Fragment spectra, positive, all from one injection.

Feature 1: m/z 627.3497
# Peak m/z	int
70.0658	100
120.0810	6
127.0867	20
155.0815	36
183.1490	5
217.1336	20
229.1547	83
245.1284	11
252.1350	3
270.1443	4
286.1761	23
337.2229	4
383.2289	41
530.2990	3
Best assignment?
[M+H]+ of C32H46N6O7; probably Isoleucine, L-prolyl-phenylalanyl-prolylglycyl-prolyl-, CCC(C)C(NC(=O)C1CCCN1C(=O)CNC(=O)C1CCCN1C(=O)C(Cc1ccccc1)NC(=O)C1CCCN1)C(=O)O or a near isomer. Class: Polypeptides. Retention time: 161 s.
Peaks: 383.2289 C18H31N4O5+; 337.2229 C16H33O7+; 286.1761 C13H24N3O4+; 245.1284 C14H17N2O2+; 229.1547 C11H21N2O3+; 217.1336 C13H17N2O+; 183.1490 C10H19N2O+; 155.0815 C7H11N2O2+; 127.0867 C6H11N2O+; 120.0810 C8H10N+; 70.0658 C4H8N+
Chance of each structure for C32H46N6O7 [M+H]+: 0.74 Isoleucine, L-prolyl-phenylalanyl-prolylglycyl-prolyl-, CCC(C)C(NC(=O)C1CCCN1C(=O)CNC(=O)C1CCCN1C(=O)C(Cc1ccccc1)NC(=O)C1CCCN1)C(=O)O; 0.26 other

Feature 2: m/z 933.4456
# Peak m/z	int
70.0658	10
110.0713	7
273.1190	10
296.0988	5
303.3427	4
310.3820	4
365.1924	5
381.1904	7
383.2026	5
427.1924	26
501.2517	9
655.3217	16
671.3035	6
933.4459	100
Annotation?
Small ions: 110.0713 C5H8N3+, 70.0658 C4H8N+. Retention time: 162 s.

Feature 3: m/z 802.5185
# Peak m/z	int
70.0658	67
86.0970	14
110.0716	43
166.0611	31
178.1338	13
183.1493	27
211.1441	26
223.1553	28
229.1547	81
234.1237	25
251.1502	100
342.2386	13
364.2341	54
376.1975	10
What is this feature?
Tentatively CC(C)CC(N)C(=O)NC(Cc1cnc[nH]1)C(=O)NC(CC(C)C)C(=O)N1CCCC1C(=O)NC(CC(C)C)C(=O)N1CCCC1C(=O)NC(CC(C)C)C(=O)O or a related isomer (C40H67N9O8, [M+H]+). Class: Polypeptides. Retention time: 162 s.
Peaks: 376.1975 C17H30NO8+; 364.2341 C17H34NO7+; 234.1237 C12H16N3O2+; 229.1547 C11H21N2O3+; 211.1441 C11H19N2O2+; 183.1493 C10H19N2O+; 178.1338 C10H16N3+; 166.0611 C7H8N3O2+; 110.0716 C5H8N3+; 86.0970 C5H12N+; 70.0658 C4H8N+
Chance of each structure for C40H67N9O8 [M+H]+: 0.57 CC(C)CC(N)C(=O)NC(Cc1cnc[nH]1)C(=O)NC(CC(C)C)C(=O)N1CCCC1C(=O)NC(CC(C)C)C(=O)N1CCCC1C(=O)NC(CC(C)C)C(=O)O; 0.43 other

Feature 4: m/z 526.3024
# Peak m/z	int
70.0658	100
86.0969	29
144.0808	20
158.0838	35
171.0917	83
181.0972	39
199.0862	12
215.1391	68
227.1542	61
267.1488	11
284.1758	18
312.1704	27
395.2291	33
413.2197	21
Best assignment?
Best ion formula, uncertain: C28H40N5O5+. Retention time: 163 s.
Peaks: 413.2197 C22H29N4O4+; 395.2291 C19H31N4O5+; 284.1758 C17H22N3O+; 267.1488 C15H17N5+•; 227.1542 C15H19N2+; 215.1391 C10H19N2O3+; 199.0862 C12H11N2O+; 181.0972 C9H13N2O2+; 171.0917 C11H11N2+; 158.0838 C10H10N2+•; 144.0808 C10H10N+; 86.0969 C5H12N+; 70.0658 C4H8N+
Chance of each structure for C28H39N5O5 [M+H]+: 0.11 CC(C)CC1NC(C(=O)NCC(=O)N2CCCC2C(=O)NC(C(=O)O)C(C)C)Cc2c[nH]c3cccc1c23 (in silico); 0.89 other

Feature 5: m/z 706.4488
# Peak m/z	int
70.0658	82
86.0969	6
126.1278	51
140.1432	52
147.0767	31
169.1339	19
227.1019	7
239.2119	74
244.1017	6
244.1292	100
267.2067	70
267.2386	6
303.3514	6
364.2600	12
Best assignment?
Small ions: 169.1339 C9H17N2O+, 147.0767 C5H11N2O3+, 126.1278 C8H16N+, 86.0969 C5H12N+, 70.0658 C4H8N+. Retention time: 163 s.

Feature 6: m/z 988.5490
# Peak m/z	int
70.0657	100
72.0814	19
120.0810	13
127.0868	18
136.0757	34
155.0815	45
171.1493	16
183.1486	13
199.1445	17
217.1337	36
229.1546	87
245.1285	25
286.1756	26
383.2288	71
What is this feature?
C51H74N9O11+; most likely C51H73N9O11 as [M+H]+. No structure assigned. Class: Carboxylic acids and derivatives. Retention time: 163 s.
Peaks: 286.1756 C11H22N6O3+•; 245.1285 C14H17N2O2+; 229.1546 C11H21N2O3+; 217.1337 C13H17N2O+; 199.1445 C10H19N2O2+; 171.1493 C9H19N2O+; 155.0815 C7H11N2O2+; 136.0757 C8H10NO+; 127.0868 C6H11N2O+; 120.0810 C8H10N+; 72.0814 C4H10N+; 70.0657 C4H8N+

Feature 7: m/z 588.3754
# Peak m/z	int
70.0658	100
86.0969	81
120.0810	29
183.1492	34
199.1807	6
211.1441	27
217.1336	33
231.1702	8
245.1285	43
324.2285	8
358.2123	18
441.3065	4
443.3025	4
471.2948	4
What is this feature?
Tentatively CCC(C)C(NC(=O)C1CCCN1C(=O)C(N)Cc1ccccc1)C(=O)NC(CC(C)C)C(=O)NC(C(=O)O)C(C)C or a related isomer (C31H49N5O6, [M+H]+). Class: Polypeptides. Retention time: 164 s.
Peaks: 443.3025 C25H39N4O3+; 324.2285 C17H30N3O3+; 245.1285 C14H17N2O2+; 231.1702 C11H23N2O3+; 217.1336 C13H17N2O+; 211.1441 C11H19N2O2+; 199.1807 C11H23N2O+; 183.1492 C10H19N2O+; 120.0810 C8H10N+; 86.0969 C5H12N+; 70.0658 C4H8N+
Chance of each structure for C31H49N5O6 [M+H]+: 0.30 CCC(C)C(NC(=O)C(NC(=O)C1CCCN1C(=O)C(N)Cc1ccccc1)C(C)CC)C(=O)NC(C(=O)O)C(C)C; 0.08 CCC(C)C(NC(=O)C1CCCN1C(=O)C(N)Cc1ccccc1)C(=O)NC(CC(C)C)C(=O)NC(C(=O)O)C(C)C; 0.62 other

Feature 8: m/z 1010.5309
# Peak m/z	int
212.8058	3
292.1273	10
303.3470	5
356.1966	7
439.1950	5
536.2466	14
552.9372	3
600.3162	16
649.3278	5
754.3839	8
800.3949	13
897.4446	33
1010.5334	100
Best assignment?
C51H73N9NaO11+; most likely C51H73N9O11 as [M+Na]+. No structure assigned. Class: Carboxylic acids and derivatives. This ion alone may not settle the call. Retention time: 164 s.

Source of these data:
Organism: Staphylococcus
Instrument: Q Exactive HF
Study design: Butanol-extracted peptides from bacterial culture supernatants of Staphylococcus were analysed by non-targeted LC-MS/MS. The design includes heterologous expression of an antimicrobial peptide gene cluster and knockouts of individual cluster genes, plus cultures in different media.
Preparation in this study: Butanol extraction of culture supernatant; LC-MS/MS on Q Exactive HF.
Run details: medium: TSB
Dataset: Staphylococcus epidermidis antimicrobial peptides and heterologous BGC knockout
Tags: Antimicrobial Peptides, Non-targeted Metabolomics
Repository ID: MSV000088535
